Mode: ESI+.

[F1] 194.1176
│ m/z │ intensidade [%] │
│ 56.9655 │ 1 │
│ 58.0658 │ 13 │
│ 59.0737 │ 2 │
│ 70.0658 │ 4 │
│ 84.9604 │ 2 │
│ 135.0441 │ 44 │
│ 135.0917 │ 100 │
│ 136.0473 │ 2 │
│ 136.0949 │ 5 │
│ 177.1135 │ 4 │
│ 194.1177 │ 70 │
Tentative composition C11H16NO2+. RT 39 s.

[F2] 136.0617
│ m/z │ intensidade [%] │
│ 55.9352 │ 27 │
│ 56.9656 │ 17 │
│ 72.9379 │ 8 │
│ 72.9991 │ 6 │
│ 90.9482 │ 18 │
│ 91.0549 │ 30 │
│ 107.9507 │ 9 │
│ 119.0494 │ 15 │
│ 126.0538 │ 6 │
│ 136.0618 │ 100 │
Likely inorganic or metal-containing ion. RT 51 s.

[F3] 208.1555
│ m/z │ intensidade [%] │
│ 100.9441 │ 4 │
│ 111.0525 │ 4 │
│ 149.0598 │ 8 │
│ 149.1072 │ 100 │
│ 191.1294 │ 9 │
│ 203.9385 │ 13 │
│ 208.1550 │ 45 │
Ion C10H18N5+, likely [M+H]+ of C10H17N5; structure open. RT 55 s.
Fragment ions: 149.1072 = C9H13N2+ loss of CH5N3; 191.1294 = C10H15N4+ loss of NH3; 208.1550 = C10H18N5+ precursor
Ranked candidates for C10H17N5 [M+H]+: 2-[4-(pyridin-2-ylamino)butyl]guanidine, NC(N)=NCCCCNc1ccccn1, p=0.16; Cc1cc(N)nc(CCCN=C(N)N)c1 (in silico), p=0.03; none of these, p=0.81

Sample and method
Organism or sample type: Rattus norvegicus
Acquired on: Q Exactive
Method: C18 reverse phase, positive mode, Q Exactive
Material: feces
Time: time point 4
Strain: Sprague Dawley
Treatment: control diet
Sleep: ad libitum
Latitude and longitude as deposited: 42.06 N, 87.67 W
Extract: methanol-water methanol-water (1:1)
Dataset: ONR Primary - Stool and Plasma
